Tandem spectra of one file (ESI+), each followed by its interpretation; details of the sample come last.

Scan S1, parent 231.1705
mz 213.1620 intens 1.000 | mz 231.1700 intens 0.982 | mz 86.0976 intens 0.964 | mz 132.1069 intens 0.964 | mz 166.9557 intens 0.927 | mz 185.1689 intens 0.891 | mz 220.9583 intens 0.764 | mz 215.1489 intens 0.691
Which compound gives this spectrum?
Tentative composition C11H23N2O3+. The call may need more than this one scan. It comes off at 1.5 min.

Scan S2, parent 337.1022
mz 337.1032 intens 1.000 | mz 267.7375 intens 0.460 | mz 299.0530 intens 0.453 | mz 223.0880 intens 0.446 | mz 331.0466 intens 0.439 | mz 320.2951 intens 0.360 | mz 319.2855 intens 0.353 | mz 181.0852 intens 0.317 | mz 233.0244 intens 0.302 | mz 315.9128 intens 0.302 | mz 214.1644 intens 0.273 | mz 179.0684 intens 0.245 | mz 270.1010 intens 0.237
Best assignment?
Tentative composition C18H18NaO5+. Another ion of the same compound would help confirm this. Much of the strong signal is not assigned to this ion. It comes off at 1.7 min.

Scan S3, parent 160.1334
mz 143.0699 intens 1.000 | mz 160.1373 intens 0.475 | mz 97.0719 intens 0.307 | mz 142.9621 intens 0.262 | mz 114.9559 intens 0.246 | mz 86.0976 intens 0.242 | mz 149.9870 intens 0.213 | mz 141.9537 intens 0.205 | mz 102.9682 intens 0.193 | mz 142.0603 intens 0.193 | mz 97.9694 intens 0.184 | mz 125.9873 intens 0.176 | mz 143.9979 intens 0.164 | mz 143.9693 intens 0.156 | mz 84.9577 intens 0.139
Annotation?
By mass alone: 86.0976 C5H12N+. It comes off at 2.2 min.

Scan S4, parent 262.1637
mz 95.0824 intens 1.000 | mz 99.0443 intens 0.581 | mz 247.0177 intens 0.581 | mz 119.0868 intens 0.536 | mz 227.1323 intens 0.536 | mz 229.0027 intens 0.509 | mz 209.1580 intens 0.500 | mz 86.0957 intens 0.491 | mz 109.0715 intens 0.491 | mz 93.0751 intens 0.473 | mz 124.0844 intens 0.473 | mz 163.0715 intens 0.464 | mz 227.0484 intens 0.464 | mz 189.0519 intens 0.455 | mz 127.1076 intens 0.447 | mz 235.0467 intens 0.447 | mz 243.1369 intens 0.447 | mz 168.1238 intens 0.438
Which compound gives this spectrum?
By mass alone: 86.0957 C5H12N+. It comes off at 2.4 min.

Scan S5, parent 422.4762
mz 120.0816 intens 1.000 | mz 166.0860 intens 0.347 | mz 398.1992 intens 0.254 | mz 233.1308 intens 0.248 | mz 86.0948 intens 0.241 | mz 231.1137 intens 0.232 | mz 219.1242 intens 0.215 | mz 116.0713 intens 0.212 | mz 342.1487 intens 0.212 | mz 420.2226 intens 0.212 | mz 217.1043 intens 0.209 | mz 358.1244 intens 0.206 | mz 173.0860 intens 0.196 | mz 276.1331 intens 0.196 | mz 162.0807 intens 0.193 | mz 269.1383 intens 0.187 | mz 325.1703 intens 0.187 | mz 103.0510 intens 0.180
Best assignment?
By mass alone: 120.0816 C8H10N+, 116.0713 C5H10NO2+. It comes off at 2.6 min.

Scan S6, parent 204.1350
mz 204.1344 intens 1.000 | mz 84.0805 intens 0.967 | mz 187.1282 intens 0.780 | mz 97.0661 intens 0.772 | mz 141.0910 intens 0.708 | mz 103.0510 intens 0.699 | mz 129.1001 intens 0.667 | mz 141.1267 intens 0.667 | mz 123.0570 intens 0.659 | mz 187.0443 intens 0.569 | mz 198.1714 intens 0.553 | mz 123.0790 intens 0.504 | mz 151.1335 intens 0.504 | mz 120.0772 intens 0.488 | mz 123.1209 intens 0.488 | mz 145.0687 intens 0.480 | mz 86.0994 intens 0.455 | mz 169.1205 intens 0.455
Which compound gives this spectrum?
Tentative composition C8H18N3O3+. The call may need more than this one scan. Much of the strong signal is not assigned to this ion. It comes off at 2.7 min.

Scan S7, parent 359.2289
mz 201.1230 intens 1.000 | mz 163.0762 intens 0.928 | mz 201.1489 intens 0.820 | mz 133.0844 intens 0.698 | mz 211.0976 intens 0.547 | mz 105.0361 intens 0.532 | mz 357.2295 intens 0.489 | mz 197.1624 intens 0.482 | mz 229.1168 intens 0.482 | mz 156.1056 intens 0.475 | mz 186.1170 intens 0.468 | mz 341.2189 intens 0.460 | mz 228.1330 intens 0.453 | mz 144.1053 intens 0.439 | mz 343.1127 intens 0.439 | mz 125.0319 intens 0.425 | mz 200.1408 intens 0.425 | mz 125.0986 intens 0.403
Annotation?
Losses from the precursor: H2O to 341.2189. It comes off at 2.7 min.

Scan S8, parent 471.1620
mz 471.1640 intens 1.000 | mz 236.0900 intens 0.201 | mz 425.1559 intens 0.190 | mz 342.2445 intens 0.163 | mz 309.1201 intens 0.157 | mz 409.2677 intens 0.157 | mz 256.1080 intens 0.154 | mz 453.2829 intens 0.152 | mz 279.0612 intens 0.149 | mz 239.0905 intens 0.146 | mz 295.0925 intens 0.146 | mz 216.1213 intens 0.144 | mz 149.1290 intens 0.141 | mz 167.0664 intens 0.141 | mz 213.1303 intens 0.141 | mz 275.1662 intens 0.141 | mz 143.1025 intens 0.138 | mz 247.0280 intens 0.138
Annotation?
Tentative composition C20H32KO10+. Another ion of the same compound would help confirm this. It comes off at 4.2 min.

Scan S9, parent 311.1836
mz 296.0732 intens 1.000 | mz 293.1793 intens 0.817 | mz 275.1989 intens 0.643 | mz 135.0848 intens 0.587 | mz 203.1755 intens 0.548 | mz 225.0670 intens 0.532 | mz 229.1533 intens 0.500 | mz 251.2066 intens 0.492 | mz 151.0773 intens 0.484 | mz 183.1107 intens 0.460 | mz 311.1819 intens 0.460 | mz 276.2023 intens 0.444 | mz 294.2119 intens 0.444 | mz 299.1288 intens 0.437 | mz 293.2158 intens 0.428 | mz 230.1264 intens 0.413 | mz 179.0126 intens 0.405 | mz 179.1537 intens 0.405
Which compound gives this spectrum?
Tentative composition C17H27O5+. The call may need more than this one scan. Much of the strong signal is not assigned to this ion. It comes off at 4.4 min.

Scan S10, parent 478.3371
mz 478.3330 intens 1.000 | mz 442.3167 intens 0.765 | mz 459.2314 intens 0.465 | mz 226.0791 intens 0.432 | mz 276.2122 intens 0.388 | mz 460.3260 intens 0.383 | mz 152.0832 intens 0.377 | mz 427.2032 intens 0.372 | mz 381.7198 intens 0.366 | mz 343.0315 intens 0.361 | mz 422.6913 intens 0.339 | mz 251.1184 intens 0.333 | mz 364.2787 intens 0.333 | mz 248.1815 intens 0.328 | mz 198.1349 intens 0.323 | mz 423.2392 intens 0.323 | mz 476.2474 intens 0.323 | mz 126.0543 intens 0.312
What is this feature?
Tentative composition C24H48NO8+. Much of the strong signal is not assigned to this ion. It comes off at 4.8 min.

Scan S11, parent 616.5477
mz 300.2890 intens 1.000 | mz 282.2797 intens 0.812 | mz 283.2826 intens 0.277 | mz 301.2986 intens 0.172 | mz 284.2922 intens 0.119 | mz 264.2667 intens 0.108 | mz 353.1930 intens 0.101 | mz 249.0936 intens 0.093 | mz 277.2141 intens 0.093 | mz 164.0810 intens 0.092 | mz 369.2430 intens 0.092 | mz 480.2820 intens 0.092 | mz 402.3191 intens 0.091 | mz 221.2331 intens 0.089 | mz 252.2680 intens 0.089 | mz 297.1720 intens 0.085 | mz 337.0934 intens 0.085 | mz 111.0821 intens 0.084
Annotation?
Ranked ion formulas (unconfirmed): C36H74NO6+ (score 0.27, explains 57%). It comes off at 5.7 min.

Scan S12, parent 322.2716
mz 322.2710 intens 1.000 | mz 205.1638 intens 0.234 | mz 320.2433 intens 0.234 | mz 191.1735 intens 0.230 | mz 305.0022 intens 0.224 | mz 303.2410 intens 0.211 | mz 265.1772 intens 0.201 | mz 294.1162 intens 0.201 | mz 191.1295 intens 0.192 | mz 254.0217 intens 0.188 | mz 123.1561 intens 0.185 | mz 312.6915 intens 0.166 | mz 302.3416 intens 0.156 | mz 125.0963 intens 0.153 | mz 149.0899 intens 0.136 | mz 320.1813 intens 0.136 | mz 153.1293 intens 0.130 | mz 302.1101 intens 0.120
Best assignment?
Composition C18H37NNaO2+; not identified further. Another ion of the same compound would help confirm this. Much of the strong signal is not assigned to this ion. It comes off at 5.7 min.

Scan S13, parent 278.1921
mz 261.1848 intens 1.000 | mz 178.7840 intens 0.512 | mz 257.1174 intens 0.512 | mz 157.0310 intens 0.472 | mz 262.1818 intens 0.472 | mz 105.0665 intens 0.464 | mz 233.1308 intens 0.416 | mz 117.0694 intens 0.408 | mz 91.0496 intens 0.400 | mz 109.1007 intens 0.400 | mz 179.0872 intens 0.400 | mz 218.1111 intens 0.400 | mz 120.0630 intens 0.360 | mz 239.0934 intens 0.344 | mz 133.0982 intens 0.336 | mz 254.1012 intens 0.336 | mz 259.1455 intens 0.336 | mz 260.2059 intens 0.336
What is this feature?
By mass alone: 117.0694 C9H9+, 109.1007 C8H13+. It comes off at 5.7 min.

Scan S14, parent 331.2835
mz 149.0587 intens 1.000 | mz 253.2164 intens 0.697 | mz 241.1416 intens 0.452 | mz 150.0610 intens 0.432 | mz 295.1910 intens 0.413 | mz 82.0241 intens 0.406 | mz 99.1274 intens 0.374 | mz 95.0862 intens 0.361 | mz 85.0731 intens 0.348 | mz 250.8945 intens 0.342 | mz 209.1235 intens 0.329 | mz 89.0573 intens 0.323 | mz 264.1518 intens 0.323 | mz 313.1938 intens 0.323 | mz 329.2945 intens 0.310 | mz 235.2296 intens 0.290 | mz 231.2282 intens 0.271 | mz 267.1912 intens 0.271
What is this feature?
Tentative composition C19H39O4+. Much of the strong signal is not assigned to this ion. It comes off at 6.0 min.

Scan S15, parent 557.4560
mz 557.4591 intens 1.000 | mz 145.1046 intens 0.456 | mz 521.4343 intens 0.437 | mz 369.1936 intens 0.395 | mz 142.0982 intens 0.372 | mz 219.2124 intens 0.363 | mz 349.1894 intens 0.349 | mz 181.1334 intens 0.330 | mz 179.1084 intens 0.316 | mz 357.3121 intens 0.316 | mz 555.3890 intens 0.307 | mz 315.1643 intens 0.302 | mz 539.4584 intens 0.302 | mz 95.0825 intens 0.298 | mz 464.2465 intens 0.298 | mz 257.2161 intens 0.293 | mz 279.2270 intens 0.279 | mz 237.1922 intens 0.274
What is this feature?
Tentative composition C36H61O4+. Much of the strong signal is not assigned to this ion. It comes off at 6.1 min.

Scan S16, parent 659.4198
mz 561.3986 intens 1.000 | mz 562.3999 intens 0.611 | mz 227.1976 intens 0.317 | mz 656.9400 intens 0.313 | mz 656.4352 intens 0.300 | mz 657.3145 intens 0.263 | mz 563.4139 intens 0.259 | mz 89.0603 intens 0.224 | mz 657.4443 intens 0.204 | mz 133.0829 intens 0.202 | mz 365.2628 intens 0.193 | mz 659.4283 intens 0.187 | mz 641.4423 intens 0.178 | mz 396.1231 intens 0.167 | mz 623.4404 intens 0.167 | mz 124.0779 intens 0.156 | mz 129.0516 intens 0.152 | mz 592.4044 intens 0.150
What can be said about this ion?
Losses from the precursor: HCl to 623.4404. By mass alone: 89.0603 C4H9O2+. It comes off at 6.5 min.

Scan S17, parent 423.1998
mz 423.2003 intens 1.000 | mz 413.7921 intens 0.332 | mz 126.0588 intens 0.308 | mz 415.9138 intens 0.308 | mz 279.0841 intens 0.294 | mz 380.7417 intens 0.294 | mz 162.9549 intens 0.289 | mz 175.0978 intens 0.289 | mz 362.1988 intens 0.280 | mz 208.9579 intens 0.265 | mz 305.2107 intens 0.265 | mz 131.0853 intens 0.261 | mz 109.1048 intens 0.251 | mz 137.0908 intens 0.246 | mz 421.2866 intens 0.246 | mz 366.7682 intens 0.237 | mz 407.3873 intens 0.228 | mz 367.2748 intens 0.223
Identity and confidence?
Tentative composition C20H32NaO8+. Another ion of the same compound would help confirm this. Much of the strong signal is not assigned to this ion. It comes off at 6.5 min.

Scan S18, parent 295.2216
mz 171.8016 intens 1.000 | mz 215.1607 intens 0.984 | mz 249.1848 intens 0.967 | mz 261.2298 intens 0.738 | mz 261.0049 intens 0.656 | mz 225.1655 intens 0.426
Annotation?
Tentative composition C16H32NaO3+. Another ion of the same compound would help confirm this. It comes off at 7.2 min.

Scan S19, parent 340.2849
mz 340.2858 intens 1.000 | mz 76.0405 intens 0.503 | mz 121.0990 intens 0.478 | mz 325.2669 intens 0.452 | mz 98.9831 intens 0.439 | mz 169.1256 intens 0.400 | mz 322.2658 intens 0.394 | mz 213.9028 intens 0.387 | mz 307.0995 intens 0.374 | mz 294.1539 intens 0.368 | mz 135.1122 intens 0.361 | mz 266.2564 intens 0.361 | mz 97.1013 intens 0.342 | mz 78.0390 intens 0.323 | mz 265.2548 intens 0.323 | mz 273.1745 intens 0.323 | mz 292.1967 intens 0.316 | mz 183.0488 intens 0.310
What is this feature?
Tentatively the lipid FA 18:1 amide of glycine (C20H37NO3, [M+H]+). Much of the strong signal is not assigned to this ion. It comes off at 7.2 min.

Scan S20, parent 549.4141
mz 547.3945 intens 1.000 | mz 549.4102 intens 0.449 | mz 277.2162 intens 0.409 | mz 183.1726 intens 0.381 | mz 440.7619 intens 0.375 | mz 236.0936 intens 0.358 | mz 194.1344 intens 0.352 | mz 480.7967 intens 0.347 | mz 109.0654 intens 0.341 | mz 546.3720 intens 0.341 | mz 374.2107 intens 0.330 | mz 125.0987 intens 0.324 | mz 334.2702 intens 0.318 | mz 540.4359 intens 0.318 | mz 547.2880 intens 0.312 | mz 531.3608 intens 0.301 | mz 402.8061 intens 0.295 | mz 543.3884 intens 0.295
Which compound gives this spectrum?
By mass alone: 109.0654 C7H9O+. It comes off at 8.7 min.

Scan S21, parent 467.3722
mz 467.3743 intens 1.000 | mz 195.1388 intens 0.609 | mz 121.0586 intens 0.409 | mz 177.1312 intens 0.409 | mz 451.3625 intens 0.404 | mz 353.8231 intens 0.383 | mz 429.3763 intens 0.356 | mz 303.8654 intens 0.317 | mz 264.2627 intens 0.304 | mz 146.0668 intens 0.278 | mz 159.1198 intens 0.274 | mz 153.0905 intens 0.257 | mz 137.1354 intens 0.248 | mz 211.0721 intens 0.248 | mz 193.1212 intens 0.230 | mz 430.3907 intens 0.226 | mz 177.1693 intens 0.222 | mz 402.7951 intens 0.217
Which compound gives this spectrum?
No confident match or formula. It comes off at 9.2 min.

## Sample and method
Source given for the study: Homo sapiens
Acquired on: maXis
Preparation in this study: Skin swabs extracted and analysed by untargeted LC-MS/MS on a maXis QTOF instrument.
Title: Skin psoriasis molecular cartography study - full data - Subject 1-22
Keywords: Skin, Psoriasis
MassIVE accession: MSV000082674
